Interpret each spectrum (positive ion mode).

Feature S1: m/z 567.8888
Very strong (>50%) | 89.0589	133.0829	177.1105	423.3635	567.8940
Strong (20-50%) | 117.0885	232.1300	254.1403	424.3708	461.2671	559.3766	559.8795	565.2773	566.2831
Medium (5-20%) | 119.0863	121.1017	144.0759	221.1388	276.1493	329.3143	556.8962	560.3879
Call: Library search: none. Formula: undetermined. By mass alone: 121.1017 C9H13+, 89.0589 C4H9O2+. Eluted at 7.0 min.

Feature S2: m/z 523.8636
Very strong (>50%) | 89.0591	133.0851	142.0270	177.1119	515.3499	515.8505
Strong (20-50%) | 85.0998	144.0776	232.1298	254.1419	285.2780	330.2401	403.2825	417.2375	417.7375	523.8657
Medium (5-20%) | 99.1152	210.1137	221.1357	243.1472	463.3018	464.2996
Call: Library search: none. Formula: undetermined. By mass alone: 99.1152 C7H15+, 89.0591 C4H9O2+, 85.0998 C6H13+. Eluted at 7.0 min.

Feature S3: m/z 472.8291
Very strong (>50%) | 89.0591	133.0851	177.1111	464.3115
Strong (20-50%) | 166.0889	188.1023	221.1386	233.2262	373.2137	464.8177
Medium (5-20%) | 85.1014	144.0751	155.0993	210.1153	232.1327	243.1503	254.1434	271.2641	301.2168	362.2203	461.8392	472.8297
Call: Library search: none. Formula: undetermined. By mass alone: 144.0751 C5H10N3O2+, 89.0591 C4H9O2+, 85.1014 C6H13+. Eluted at 6.7 min.

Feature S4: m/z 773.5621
Very strong (>50%) | 89.0586 [C4H9O2+]	133.0850 [C6H13O3+]	773.5603 [precursor]
Strong (20-50%) | 177.1113 [C8H17O4+]	255.2307 [C16H31O2+]	271.2610 [C17H35O2+]
Medium (5-20%) | 85.1009 [C6H13+]	87.0431 [C4H7O2+]	113.1320 [C8H17+]	117.0902 [C6H13O2+]	127.1519	175.0960 [C8H15O4+]	183.2086 [C13H27+]	221.1360 [C10H21O5+]	227.2372 [C15H31O+]	256.2367	315.2846	327.2000 [C14H31O8+]	353.2153 [C16H33O8+]	591.3724	770.4886	771.4838
Call: C39H81O14+; most likely C39H80O14 as [M+H]+. No structure assigned. (p = 0.72). Eluted at 6.8 min.
Structure candidates for C39H80O14 [M+H]+, most likely first: CCCCCCCCCCCCCOCCOCCOCCOCCOCCOCCOCCOCCOCCOCCOCCOCCOCCO: 38%; other: 62%

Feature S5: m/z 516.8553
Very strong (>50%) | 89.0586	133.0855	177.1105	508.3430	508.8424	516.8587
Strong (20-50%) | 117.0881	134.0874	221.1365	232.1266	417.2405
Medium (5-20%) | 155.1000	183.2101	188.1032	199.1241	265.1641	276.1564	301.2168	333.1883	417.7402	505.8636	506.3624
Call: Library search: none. Formula: undetermined. By mass alone: 89.0586 C4H9O2+. Eluted at 6.7 min.

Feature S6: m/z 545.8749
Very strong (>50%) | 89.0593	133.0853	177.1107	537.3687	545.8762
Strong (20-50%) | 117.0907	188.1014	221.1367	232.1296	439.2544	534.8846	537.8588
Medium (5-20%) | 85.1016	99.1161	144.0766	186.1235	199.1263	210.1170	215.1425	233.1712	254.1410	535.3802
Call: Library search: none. Formula: undetermined. By mass alone: 99.1161 C7H15+, 89.0593 C4H9O2+, 85.1016 C6H13+. Eluted at 7.0 min.

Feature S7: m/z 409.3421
Very strong (>50%) | 100.0749 [C5H10NO+]	409.3408 [precursor]
Medium (5-20%) | 101.0779	125.1054 [C7H13N2+]	153.0994	154.1092	171.1095	310.2739 [C19H36NO2+]	349.2341	407.2777
Call: Best ion formula, uncertain: C24H45N2O3+. (p = 0.58). Eluted at 7.0 min.

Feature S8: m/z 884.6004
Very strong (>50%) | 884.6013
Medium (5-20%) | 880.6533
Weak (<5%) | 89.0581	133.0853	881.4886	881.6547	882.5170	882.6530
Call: Best ion formula, uncertain: C50H82N3O10+. This ion alone may not settle the call. Eluted at 6.8 min.

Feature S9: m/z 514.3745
Very strong (>50%) | 89.0591	133.0850	177.1116	508.3425
Strong (20-50%) | 117.0904 [C6H13O2+]	166.0894	188.1021	232.1297	315.2889 [C19H39O3+]	417.2405	505.8704	506.3658	508.8459
Medium (5-20%) | 83.0845 [C6H11+]	113.1317 [C8H17+]	175.1305 [C9H19O3+]	210.1150	254.1369 [C13H20NO4+]	414.7679	417.7310	509.3440	514.3746 [precursor]
Call: Best ion formula, uncertain: C28H52NO7+. This scan alone may not settle the call. (p = 0.74). Eluted at 6.7 min.

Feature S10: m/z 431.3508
Very strong (>50%) | 151.0744 [C9H11O2+]	431.3510 [precursor]
Strong (20-50%) | 89.0585	177.1123
Medium (5-20%) | 102.0668	111.0790 [C7H11O+]	123.0830	124.0797	133.0845	152.0785	155.0969	203.1054 [C13H15O2+]	221.1291	413.3310
Weak (<5%) | 85.0995 [C6H13+]	99.1164 [C7H15+]	146.0935	163.1456	165.0930	191.1048 [C12H15O2+]	217.1238	293.2824 [C20H37O+]
Call: Best ion formula, uncertain: C28H47O3+. (p = 0.82). Eluted at 6.7 min.

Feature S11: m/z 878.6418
Very strong (>50%) | 878.6414 [precursor]
Strong (20-50%) | 89.0593 [C4H9O2+]	133.0854 [C6H13O3+]
Medium (5-20%) | 85.0999 [C6H13+]	87.0443 [C4H7O2+]	117.0884	177.1122 [C8H17O4+]	183.2100 [C13H27+]	315.2859 [C19H39O3+]
Weak (<5%) | 115.0734 [C6H11O2+]	134.0854	135.0918	184.2145	221.1397	227.2380	395.2969 [C20H43O7+]	396.3098 [C23H42NO4+]	637.3594 [C27H57O16+]	815.4441	861.6294	862.6301	877.0724
Call: Best ion formula, uncertain: C43H92NO16+. (p = 0.58). Eluted at 6.7 min.
Structure candidates for C43H88O16 [M+NH4]+, most likely first: CCCCCCCCCCCCCOCCOCCOCCOCCOCCOCCOCCOCCOCCOCCOCCOCCOCCOCCOCCO: 21%; other: 79%

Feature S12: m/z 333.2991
Very strong (>50%) | 91.0533 [C7H7+]	119.0846 [C9H11+]	151.0973	240.2694
Strong (20-50%) | 85.1000 [C6H13+]	89.0591	113.1320 [C8H17+]	133.0845
Medium (5-20%) | 79.9721	86.1005	93.0615	99.1166 [C7H15+]	107.0674	120.0878	127.1462 [C9H19+]	152.0980	183.2086 [C13H27+]	212.2339	269.3044	275.2715	282.1203	331.3287
Call: C19H41O4+; most likely C19H40O4 as [M+H]+. No structure assigned. Likely class: Organooxygen compounds. (p = 0.95). Eluted at 7.0 min.
Structure candidates for C19H40O4 [M+H]+, most likely first: 2-[2-(2-tridecoxyethoxy)ethoxy]ethanol, CCCCCCCCCCCCCOCCOCCOCCO: 38%; other: 62%

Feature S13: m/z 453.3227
Very strong (>50%) | 89.0589	133.0846	177.1115
Medium (5-20%) | 80.0540	85.1005 [C6H13+]	90.0614	102.0663	113.1336	135.0983	144.0791	146.0948	155.0975	166.0895	199.1242	210.1148	221.1381	243.1506	265.1667	351.1949	442.3083	442.8039	450.7798
Call: Best ion formula, uncertain: C26H45O6+. (p = 0.76). Eluted at 6.7 min.

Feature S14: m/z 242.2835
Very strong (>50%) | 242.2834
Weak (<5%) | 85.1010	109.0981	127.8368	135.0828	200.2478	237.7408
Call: Composition C16H36N+; not identified further. Eluted at 6.7 min.

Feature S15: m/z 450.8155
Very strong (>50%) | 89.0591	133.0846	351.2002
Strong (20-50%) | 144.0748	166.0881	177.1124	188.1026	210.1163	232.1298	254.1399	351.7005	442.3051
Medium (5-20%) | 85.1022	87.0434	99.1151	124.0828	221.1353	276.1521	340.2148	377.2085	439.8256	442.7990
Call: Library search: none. Formula: undetermined. By mass alone: 144.0748 C5H10N3O2+, 99.1151 C7H15+, 89.0591 C4H9O2+, 87.0434 C4H7O2+. Eluted at 6.8 min.

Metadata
Organism: Homo sapiens
Acquired on: maXis impact HD
Method: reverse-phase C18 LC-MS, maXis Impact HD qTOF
Extract: 90% ethanol-water
Material: stool (fecal swab)
Dataset: American Gut Phase 1 - Metabolomics
